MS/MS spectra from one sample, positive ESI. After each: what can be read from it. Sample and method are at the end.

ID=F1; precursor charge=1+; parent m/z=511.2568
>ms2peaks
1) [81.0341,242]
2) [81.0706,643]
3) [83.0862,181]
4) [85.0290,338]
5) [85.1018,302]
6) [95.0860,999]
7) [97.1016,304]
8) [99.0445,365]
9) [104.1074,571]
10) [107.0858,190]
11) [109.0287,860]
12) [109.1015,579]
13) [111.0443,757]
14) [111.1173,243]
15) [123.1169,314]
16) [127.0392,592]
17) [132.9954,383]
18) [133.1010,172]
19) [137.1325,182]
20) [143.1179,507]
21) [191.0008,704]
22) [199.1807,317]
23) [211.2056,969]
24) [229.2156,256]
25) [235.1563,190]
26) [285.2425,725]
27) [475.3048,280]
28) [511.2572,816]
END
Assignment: Low-mass fragments fit 143.1179 C7H15N2O+, 137.1325 C10H17+, 127.0392 C6H7O3+, 123.1169 C9H15+, 111.1173 C8H15+, 111.0443 C6H7O2+, 109.1015 C8H13+, 109.0287 C6H5O2+, 107.0858 C8H11+, 104.1074 C5H14NO+, 99.0445 C5H7O2+, 97.1016 C7H13+, 95.0860 C7H11+, 85.1018 C6H13+, 85.0290 C4H5O2+, 83.0862 C6H11+, 81.0706 C6H9+, 81.0341 C5H5O+. Often a marker: 104.1074 (choline); isomers are possible. RT 581 s.

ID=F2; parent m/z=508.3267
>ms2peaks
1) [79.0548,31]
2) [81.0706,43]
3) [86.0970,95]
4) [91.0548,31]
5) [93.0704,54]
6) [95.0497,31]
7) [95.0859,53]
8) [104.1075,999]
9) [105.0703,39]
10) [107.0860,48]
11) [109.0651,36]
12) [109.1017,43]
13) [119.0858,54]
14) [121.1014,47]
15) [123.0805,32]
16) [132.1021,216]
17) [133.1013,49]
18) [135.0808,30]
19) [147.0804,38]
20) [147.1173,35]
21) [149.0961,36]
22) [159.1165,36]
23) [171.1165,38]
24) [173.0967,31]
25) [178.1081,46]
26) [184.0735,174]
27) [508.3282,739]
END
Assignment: Best ion formula, uncertain: C28H46NO7+. This scan alone may not settle the call. (p = 0.78). RT 567 s.
Assigned peaks: 81.0706: C6H9+; 86.0970: C5H12N+; 93.0704: C7H9+; 95.0859: C7H11+; 104.1075: C5H14NO+; 107.0860: C8H11+; 109.1017: C8H13+; 119.0858: C9H11+; 121.1014: C9H13+; 132.1021: C6H14NO2+; 178.1081: C7H16NO4+; 184.0735: C9H12O4+•; 508.3282: C28H46NO7+ precursor

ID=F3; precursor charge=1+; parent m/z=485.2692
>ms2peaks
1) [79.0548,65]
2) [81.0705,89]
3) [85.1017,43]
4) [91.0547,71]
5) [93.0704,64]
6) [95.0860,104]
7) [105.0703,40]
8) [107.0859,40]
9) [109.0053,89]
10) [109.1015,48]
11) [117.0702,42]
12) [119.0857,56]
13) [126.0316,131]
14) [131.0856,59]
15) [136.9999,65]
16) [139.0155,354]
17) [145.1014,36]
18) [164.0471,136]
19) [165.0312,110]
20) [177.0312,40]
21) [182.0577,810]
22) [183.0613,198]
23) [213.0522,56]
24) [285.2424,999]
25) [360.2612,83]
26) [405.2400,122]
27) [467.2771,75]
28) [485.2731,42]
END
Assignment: Low-mass fragments fit 131.0856 C10H11+, 119.0857 C9H11+, 95.0860 C7H11+, 93.0704 C7H9+, 91.0547 C7H7+, 81.0705 C6H9+, 79.0548 C6H7+. RT 582 s.

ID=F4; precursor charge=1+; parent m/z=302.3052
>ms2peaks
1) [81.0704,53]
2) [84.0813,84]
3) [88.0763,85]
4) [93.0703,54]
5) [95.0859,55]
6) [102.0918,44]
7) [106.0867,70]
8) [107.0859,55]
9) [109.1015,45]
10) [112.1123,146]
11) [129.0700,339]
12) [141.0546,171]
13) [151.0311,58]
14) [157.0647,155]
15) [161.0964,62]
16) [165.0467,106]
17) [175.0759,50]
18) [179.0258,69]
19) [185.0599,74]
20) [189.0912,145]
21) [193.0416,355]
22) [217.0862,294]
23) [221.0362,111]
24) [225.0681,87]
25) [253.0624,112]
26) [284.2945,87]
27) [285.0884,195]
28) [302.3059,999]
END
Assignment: Composition C18H40NO2+; not identified further. RT 582 s.

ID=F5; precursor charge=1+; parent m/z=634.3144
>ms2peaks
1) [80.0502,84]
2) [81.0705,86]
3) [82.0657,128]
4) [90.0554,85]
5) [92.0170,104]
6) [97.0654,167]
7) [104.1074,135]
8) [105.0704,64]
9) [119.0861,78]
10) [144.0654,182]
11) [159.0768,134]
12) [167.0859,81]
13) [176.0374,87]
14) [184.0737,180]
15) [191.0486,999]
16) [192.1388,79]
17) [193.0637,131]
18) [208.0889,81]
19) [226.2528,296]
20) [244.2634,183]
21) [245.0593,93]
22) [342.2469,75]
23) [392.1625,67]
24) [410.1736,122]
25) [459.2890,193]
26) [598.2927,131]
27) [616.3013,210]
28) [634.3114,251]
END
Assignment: Low-mass fragments fit 159.0768 C6H11N2O3+, 119.0861 C9H11+, 105.0704 C8H9+, 104.1074 C5H14NO+, 97.0654 C6H9O+, 90.0554 C3H8NO2+, 82.0657 C5H8N+, 81.0705 C6H9+, 80.0502 C5H6N+. RT 574 s.

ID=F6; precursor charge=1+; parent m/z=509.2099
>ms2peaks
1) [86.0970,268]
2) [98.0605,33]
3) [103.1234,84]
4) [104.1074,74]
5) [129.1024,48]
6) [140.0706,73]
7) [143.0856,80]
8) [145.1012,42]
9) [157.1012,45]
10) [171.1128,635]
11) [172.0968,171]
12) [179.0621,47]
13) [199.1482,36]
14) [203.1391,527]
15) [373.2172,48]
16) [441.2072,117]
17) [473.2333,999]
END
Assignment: Low-mass fragments fit 143.0856 C11H11+, 140.0706 C7H10NO2+, 104.1074 C5H14NO+, 103.1234 C5H15N2+, 86.0970 C5H12N+. Often a marker: 86.0970 (leucine or isoleucine immonium); isomers are possible. RT 567 s.

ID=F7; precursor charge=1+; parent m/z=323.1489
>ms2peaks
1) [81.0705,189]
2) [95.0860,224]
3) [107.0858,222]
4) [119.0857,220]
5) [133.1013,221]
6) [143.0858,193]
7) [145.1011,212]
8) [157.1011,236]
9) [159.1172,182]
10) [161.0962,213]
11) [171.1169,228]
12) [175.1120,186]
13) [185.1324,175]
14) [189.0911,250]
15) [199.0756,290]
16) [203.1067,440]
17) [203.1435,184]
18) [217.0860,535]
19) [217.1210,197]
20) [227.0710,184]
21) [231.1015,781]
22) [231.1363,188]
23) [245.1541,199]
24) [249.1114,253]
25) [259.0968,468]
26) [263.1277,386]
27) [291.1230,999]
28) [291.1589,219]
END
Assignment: Likely formula C17H22O6 ([M+H]+, ion C17H23O6+). (p = 0.72). RT 570 s.
Assigned peaks: 81.0705: C6H9+; 95.0860: C7H11+; 107.0858: C8H11+; 119.0857: C9H11+; 143.0858: C11H11+; 157.1011: C12H13+; 159.1172: C12H15+; 161.0962: C11H13O+; 171.1169: C13H15+; 175.1120: C12H15O+; 185.1324: C14H17+; 189.0911: C12H13O2+; 203.1067: C13H15O2+; 203.1435: C14H19O+; 217.0860: C13H13O3+; 227.0710: C14H11O3+ (loss of C3H12O3); 231.1015: C14H15O3+ (loss of C3H8O3); 245.1541: C16H21O2+ (loss of CH2O4); 259.0968: C15H15O4+ (loss of C2H8O2); 291.1230: C16H19O5+ (loss of CH4O)

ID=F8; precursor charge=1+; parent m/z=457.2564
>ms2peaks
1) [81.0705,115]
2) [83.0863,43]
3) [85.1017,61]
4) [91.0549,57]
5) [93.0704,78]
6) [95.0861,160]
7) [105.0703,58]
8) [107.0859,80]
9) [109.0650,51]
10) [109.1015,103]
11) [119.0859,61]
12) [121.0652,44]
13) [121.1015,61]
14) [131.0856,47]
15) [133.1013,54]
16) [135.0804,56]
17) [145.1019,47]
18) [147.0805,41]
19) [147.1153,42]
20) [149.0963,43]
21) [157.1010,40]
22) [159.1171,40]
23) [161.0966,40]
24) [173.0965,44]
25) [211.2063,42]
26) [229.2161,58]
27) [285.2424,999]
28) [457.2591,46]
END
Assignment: Likely the lipid LPG 14:0 (C20H41O9P, [M+H]+). (p = 0.83). RT 581 s.
Assigned peaks: 81.0705: C6H9+; 83.0863: C6H11+; 85.1017: C6H13+; 91.0549: C7H7+; 93.0704: C7H9+; 95.0861: C7H11+; 105.0703: C8H9+; 107.0859: C8H11+; 109.0650: C7H9O+; 109.1015: C8H13+; 119.0859: C9H11+; 121.0652: C8H9O+; 121.1015: C9H13+; 131.0856: C10H11+; 135.0804: C9H11O+; 147.0805: C10H11O+; 149.0963: C10H13O+; 157.1010: C12H13+; 173.0965: C12H13O+; 211.2063: C14H27O+; 229.2161: C14H29O2+; 285.2424: C17H33O3+; 457.2591: C20H42O9P+ precursor

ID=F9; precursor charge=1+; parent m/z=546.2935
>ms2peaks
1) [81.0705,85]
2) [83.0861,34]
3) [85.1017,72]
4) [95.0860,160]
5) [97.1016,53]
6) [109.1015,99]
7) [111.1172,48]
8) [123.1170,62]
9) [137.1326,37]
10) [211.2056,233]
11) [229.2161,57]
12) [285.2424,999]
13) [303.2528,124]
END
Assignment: A weak lead: SQMG 14:0, C23H44O11S, [M+NH4]+. (p = 0.67). RT 583 s.
Assigned peaks: 81.0705: C6H9+; 85.1017: C6H13+; 95.0860: C7H11+; 97.1016: C7H13+; 109.1015: C8H13+; 111.1172: C8H15+; 123.1170: C9H15+; 211.2056: C14H27O+; 229.2161: C14H29O2+; 285.2424: C17H33O3+

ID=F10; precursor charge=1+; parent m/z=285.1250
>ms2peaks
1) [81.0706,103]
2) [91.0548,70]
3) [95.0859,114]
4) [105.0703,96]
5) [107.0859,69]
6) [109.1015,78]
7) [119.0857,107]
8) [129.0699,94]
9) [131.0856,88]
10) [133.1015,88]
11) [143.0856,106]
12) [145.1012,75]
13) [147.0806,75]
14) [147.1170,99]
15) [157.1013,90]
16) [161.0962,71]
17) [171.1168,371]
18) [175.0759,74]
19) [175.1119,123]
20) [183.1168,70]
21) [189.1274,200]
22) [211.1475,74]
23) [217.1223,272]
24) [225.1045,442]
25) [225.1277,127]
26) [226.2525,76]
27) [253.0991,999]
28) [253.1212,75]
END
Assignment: Best ion formula, uncertain: C15H22ClO3+. (p = 0.64). RT 578 s.
Assigned peaks: 81.0706: C6H9+; 91.0548: C7H7+; 95.0859: C7H11+; 105.0703: C8H9+; 107.0859: C8H11+; 109.1015: C8H13+; 119.0857: C9H11+; 129.0699: C10H9+; 131.0856: C10H11+; 143.0856: C11H11+; 147.0806: C10H11O+; 147.1170: C11H15+; 157.1013: C12H13+; 161.0962: C11H13O+; 171.1168: C13H15+; 175.1119: C12H15O+; 183.1168: C14H15+; 189.1274: C13H17O+ (loss of C2H5ClO2); 217.1223: C14H17O2+ (loss of CH5ClO); 225.1045: C13H18ClO+ (loss of C2H4O2); 253.0991: C14H18ClO2+ (loss of CH4O)

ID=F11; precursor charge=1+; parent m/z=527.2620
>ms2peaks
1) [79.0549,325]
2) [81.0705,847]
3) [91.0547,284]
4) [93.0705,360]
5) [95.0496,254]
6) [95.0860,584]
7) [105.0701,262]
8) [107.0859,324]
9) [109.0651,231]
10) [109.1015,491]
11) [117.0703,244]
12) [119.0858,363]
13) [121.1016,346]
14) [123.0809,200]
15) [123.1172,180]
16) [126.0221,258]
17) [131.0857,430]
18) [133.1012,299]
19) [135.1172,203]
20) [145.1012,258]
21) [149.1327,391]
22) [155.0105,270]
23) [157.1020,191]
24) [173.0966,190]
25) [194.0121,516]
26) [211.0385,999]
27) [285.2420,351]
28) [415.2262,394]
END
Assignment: Low-mass fragments fit 157.1020 C12H13+, 149.1327 C11H17+, 135.1172 C10H15+, 131.0857 C10H11+, 123.1172 C9H15+, 123.0809 C8H11O+, 121.1016 C9H13+, 119.0858 C9H11+, 117.0703 C9H9+, 109.1015 C8H13+, 109.0651 C7H9O+, 107.0859 C8H11+, 105.0701 C8H9+, 95.0860 C7H11+, 95.0496 C6H7O+, 93.0705 C7H9+, 91.0547 C7H7+, 81.0705 C6H9+, 79.0549 C6H7+. Often a marker: 91.0547 (benzyl or tropylium); isomers are possible. RT 570 s.

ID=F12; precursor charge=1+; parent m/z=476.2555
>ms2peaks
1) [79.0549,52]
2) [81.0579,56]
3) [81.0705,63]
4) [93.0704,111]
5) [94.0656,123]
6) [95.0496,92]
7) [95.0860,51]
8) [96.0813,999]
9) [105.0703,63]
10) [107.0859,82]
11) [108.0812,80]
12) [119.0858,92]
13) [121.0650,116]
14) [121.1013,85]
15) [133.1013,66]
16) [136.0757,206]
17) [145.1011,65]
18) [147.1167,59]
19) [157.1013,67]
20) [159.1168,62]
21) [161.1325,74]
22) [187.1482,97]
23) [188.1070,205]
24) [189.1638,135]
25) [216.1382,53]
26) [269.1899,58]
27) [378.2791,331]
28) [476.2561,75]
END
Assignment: Neutral losses: H3PO4 to 378.2791. Low-mass fragments fit 157.1013 C12H13+, 136.0757 C8H10NO+, 121.1013 C9H13+, 121.0650 C8H9O+, 119.0858 C9H11+, 108.0812 C7H10N+, 107.0859 C8H11+, 105.0703 C8H9+, 96.0813 C6H10N+, 95.0860 C7H11+, 95.0496 C6H7O+, 94.0656 C6H8N+, 93.0704 C7H9+, 81.0705 C6H9+, 79.0549 C6H7+. Often a marker: 136.0757 (tyrosine immonium); isomers are possible. RT 570 s.

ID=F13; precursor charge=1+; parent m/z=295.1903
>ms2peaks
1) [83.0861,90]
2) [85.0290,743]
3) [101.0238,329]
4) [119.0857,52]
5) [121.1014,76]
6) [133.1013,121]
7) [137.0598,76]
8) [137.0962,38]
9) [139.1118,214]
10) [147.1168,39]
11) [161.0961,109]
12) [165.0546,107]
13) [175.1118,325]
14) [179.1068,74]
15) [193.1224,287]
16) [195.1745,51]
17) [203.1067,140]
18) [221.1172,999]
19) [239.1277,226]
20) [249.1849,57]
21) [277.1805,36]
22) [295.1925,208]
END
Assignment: Likely formula C17H26O4 ([M+H]+, ion C17H27O4+). (p = 0.87). RT 576 s.
Assigned peaks: 83.0861: C6H11+; 85.0290: C4H5O2+; 101.0238: C4H5O3+; 119.0857: C9H11+; 121.1014: C9H13+; 137.0598: C8H9O2+; 139.1118: C9H15O+; 161.0961: C11H13O+; 165.0546: C9H9O3+; 175.1118: C12H15O+; 179.1068: C11H15O2+; 193.1224: C12H17O2+; 195.1745: C13H23O+; 221.1172: C13H17O3+ (loss of C4H10O); 239.1277: C13H19O4+ (loss of C4H8); 249.1849: C16H25O2+ (loss of CH2O2); 295.1925: C17H27O4+ precursor

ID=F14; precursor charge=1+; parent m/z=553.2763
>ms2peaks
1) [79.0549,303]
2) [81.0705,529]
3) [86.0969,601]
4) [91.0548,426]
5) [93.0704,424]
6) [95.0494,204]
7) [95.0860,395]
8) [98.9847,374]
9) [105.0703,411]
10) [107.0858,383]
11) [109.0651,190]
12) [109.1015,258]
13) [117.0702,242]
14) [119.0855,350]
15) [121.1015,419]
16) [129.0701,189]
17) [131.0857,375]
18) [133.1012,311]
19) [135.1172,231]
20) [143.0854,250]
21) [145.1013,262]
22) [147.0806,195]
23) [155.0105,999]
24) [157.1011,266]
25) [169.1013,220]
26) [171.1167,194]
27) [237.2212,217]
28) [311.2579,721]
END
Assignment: Low-mass fragments fit 169.1013 C13H13+, 147.0806 C10H11O+, 135.1172 C10H15+, 131.0857 C10H11+, 129.0701 C10H9+, 121.1015 C9H13+, 119.0855 C9H11+, 117.0702 C9H9+, 109.1015 C8H13+, 109.0651 C7H9O+, 107.0858 C8H11+, 105.0703 C8H9+, 95.0860 C7H11+, 95.0494 C6H7O+, 93.0704 C7H9+, 91.0548 C7H7+, 86.0969 C5H12N+, 81.0705 C6H9+, 79.0549 C6H7+. Often a marker: 91.0548 (benzyl or tropylium); isomers are possible. RT 583 s.

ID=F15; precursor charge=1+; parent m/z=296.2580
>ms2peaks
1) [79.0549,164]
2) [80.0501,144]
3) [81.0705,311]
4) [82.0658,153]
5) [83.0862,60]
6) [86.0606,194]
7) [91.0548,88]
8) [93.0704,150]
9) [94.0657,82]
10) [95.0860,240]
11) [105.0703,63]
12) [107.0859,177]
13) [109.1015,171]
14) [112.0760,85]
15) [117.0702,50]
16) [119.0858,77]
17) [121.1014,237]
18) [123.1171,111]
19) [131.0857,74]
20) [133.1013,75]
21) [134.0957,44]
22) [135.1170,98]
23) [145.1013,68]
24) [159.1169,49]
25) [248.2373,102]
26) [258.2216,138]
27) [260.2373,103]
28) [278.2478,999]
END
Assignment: A weak lead: SPB 18:3;O2, C18H33NO2, [M+H]+. (p = 0.63). RT 567 s.
Assigned peaks: 79.0549: C6H7+; 80.0501: C5H6N+; 81.0705: C6H9+; 82.0658: C5H8N+; 83.0862: C6H11+; 86.0606: C4H8NO+; 91.0548: C7H7+; 93.0704: C7H9+; 94.0657: C6H8N+; 95.0860: C7H11+; 105.0703: C8H9+; 107.0859: C8H11+; 109.1015: C8H13+; 112.0760: C6H10NO+; 117.0702: C9H9+; 119.0858: C9H11+; 121.1014: C9H13+; 123.1171: C9H15+; 131.0857: C10H11+; 135.1170: C10H15+; 159.1169: C12H15+; 248.2373: C17H30N+ (loss of CH4O2); 260.2373: C18H30N+ (loss of 2 H2O); 278.2478: C18H32NO+ (loss of H2O)

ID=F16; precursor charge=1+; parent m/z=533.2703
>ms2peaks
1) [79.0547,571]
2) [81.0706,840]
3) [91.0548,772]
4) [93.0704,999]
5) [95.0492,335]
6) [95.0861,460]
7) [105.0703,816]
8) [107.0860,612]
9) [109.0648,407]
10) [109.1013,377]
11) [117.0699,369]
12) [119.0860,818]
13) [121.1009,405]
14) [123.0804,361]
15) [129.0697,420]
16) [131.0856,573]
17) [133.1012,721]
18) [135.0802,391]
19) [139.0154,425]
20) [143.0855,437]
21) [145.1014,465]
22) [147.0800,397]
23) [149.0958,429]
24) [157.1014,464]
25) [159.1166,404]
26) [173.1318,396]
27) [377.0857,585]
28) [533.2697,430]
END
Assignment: Low-mass fragments fit 157.1014 C12H13+, 131.0856 C10H11+, 123.0804 C8H11O+, 119.0860 C9H11+, 117.0699 C9H9+, 109.1013 C8H13+, 109.0648 C7H9O+, 107.0860 C8H11+, 105.0703 C8H9+, 95.0861 C7H11+, 95.0492 C6H7O+, 93.0704 C7H9+, 91.0548 C7H7+, 81.0706 C6H9+, 79.0547 C6H7+. Often a marker: 91.0548 (benzyl or tropylium); isomers are possible. RT 572 s.

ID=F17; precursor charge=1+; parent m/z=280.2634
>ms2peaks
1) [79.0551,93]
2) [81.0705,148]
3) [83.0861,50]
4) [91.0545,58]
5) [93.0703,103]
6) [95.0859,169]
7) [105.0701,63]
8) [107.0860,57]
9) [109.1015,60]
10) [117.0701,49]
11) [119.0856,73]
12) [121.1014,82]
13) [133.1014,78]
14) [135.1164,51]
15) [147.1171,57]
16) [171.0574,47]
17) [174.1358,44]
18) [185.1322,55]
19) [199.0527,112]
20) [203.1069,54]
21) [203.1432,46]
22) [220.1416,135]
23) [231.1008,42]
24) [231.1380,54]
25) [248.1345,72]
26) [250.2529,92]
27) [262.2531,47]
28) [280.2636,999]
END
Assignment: A weak lead: FA 18:2 amide, C18H33NO, [M+H]+. (p = 0.56). RT 580 s.
Assigned peaks: 79.0551: C6H7+; 81.0705: C6H9+; 83.0861: C6H11+; 91.0545: C7H7+; 93.0703: C7H9+; 95.0859: C7H11+; 105.0701: C8H9+; 107.0860: C8H11+; 109.1015: C8H13+; 117.0701: C9H9+; 119.0856: C9H11+; 121.1014: C9H13+; 135.1164: C10H15+; 147.1171: C11H15+; 250.2529: C17H32N+ (loss of CH2O); 262.2531: C18H32N+ (loss of H2O); 280.2636: C18H34NO+ precursor

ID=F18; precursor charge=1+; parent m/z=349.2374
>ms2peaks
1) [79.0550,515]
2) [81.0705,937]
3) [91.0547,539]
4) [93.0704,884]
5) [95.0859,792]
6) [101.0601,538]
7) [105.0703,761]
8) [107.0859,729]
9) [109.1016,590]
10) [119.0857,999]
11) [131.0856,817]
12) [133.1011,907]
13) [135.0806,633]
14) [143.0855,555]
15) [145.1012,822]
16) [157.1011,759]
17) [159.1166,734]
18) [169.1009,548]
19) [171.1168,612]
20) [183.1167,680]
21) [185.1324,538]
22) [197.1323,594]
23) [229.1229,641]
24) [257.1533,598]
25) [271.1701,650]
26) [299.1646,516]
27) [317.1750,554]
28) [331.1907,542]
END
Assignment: Likely formula C21H32O4 ([M+H]+, ion C21H33O4+). (p = 0.83). RT 580 s.
Assigned peaks: 79.0550: C6H7+; 81.0705: C6H9+; 91.0547: C7H7+; 93.0704: C7H9+; 95.0859: C7H11+; 101.0601: C5H9O2+; 105.0703: C8H9+; 107.0859: C8H11+; 109.1016: C8H13+; 119.0857: C9H11+; 131.0856: C10H11+; 135.0806: C9H11O+; 143.0855: C11H11+; 157.1011: C12H13+; 159.1166: C12H15+; 169.1009: C13H13+; 171.1168: C13H15+; 183.1167: C14H15+; 185.1324: C14H17+; 271.1701: C18H23O2+ (loss of C3H10O2)

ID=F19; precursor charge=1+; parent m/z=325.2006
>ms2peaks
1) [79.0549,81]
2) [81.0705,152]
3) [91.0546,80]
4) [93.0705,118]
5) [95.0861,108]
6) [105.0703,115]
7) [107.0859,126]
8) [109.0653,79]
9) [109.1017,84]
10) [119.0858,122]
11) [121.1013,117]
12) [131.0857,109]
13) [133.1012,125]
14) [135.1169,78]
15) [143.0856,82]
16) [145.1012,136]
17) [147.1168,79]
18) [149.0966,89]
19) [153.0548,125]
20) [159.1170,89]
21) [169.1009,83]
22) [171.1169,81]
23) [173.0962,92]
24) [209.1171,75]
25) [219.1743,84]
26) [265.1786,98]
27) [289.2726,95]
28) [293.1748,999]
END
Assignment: Likely formula C18H28O5 ([M+H]+, ion C18H29O5+). (p = 0.83). RT 582 s.
Assigned peaks: 79.0549: C6H7+; 81.0705: C6H9+; 91.0546: C7H7+; 93.0705: C7H9+; 95.0861: C7H11+; 105.0703: C8H9+; 107.0859: C8H11+; 109.0653: C7H9O+; 109.1017: C8H13+; 119.0858: C9H11+; 121.1013: C9H13+; 131.0857: C10H11+; 135.1169: C10H15+; 143.0856: C11H11+; 147.1168: C11H15+; 149.0966: C10H13O+; 153.0548: C8H9O3+; 159.1170: C12H15+; 169.1009: C13H13+; 171.1169: C13H15+; 173.0962: C12H13O+; 209.1171: C12H17O3+; 219.1743: C15H23O+; 293.1748: C17H25O4+ (loss of CH4O)

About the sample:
Source given for the study: environmental samples
Instrument: Q Exactive
Preparation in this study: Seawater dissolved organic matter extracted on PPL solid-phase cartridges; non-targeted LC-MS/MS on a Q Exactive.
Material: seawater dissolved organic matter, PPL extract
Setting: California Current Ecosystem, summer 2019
Extract: PPL solid-phase extraction
Study: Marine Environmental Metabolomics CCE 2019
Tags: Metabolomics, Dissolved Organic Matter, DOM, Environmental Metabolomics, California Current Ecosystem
